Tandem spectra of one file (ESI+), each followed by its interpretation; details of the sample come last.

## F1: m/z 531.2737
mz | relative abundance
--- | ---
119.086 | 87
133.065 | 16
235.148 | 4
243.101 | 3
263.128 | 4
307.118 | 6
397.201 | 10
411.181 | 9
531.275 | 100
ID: Best ion formula, uncertain: C33H39O6+. This ion alone may not settle the call. Confidence 0.65. It comes off at 2.8 min.
Assigned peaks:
- 531.275 precursor
- 411.181 C24H27O6+
- 397.201 C24H29O5+
- 307.118 C16H19O6+
- 263.128 C15H19O4+
- 235.148 C18H19+
- 133.065 C9H9O+
- 119.086 C9H11+

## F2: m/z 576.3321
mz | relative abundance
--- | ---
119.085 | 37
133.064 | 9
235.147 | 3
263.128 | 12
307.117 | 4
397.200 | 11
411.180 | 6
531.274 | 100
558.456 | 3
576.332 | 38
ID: Losses from the precursor: C2H7N to 531.274. Fragments with one fitting formula: 119.085 C9H11+. Candidate ion formulas, none certain: C35H46NO6+ (95% of fragment height). It comes off at 3.0 min.

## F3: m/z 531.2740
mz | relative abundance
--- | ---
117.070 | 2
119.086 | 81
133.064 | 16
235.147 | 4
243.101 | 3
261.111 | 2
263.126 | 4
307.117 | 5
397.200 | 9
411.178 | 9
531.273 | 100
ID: Best ion formula, uncertain: C33H39O6+. This ion alone may not settle the call. Confidence 0.87. It comes off at 3.0 min.
Assigned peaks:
- 531.273 precursor
- 411.178 C24H27O6+
- 397.200 C24H29O5+
- 307.117 C16H19O6+
- 263.126 C15H19O4+
- 235.147 C18H19+
- 133.064 C9H9O+
- 119.086 C9H11+

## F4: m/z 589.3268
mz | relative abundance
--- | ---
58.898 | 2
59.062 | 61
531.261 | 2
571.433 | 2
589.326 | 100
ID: Best ion formula, uncertain: C35H45N2O6+. This ion alone may not settle the call. It comes off at 3.1 min.

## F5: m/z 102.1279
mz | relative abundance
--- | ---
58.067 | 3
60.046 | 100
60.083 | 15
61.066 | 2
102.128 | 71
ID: Best ion formula, uncertain: C6H16N+. Some main peaks are unassigned, so the spectrum may be mixed. It comes off at 3.2 min.

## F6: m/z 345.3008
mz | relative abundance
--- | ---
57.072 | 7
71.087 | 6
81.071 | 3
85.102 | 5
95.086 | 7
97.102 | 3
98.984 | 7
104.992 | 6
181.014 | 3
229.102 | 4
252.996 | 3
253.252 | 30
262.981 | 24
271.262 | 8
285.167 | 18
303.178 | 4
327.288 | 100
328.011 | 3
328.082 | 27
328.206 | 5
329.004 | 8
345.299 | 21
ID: Probably MG 17:0, C20H40O4, as [M+H]+. This scan alone may not settle the call. Confidence 0.71. It comes off at 3.3 min.
Assigned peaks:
- 345.299 precursor
- 327.288 C20H39O3+ (H2O lost)
- 271.262 C17H35O2+ (C3H6O2 lost)
- 253.252 C17H33O+ (C3H8O3 lost)
- 95.086 C7H11+
- 85.102 C6H13+

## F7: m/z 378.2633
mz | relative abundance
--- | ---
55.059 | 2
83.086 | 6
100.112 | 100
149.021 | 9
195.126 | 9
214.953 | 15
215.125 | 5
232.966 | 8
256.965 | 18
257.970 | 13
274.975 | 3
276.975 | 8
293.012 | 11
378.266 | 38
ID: Likely formula C22H35NO4 ([M+H]+, ion C22H36NO4+). Class: Benzene and substituted derivatives. Confidence 0.82. It comes off at 3.4 min.
Assigned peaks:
- 378.266 precursor
- 100.112 C6H14N+
- 83.086 C6H11+

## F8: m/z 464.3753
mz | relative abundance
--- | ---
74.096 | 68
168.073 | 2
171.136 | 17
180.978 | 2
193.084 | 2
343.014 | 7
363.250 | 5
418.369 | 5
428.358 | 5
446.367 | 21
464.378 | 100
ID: Losses from the precursor: H2O to 446.367. Fragments with one fitting formula: 74.096 C4H12N+. Candidate ion formulas, none certain: C25H54NO4S+ (57% of fragment height). It comes off at 3.4 min.

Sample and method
Preparation in this study: Serum lipid extraction.
Method: LC-QTOF positive mode
Run type: pooled QC
Data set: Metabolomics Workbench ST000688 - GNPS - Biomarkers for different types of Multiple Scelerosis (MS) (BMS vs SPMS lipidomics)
